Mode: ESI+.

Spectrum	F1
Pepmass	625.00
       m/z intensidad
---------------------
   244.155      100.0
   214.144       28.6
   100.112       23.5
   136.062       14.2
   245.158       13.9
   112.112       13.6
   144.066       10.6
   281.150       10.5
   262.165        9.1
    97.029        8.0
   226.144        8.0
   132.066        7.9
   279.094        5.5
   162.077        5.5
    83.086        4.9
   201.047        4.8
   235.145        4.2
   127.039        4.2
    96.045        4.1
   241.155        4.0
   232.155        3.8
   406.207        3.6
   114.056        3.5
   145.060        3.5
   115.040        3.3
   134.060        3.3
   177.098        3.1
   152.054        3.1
Likely inorganic or metal-containing ion. This scan alone may not settle the call. Retention time: 68 s.

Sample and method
Source given for the study: cover crops
Preparation in this study: Root exudates from hydroponic cultures; Acquity UPLC (T3 column) with Xevo G2-XS Q-TOF, positive mode, DIA acquisition.
Sample: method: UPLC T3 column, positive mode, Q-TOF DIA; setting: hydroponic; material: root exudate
Dataset: CoverCrop RootExudates LCMS/MS DIA
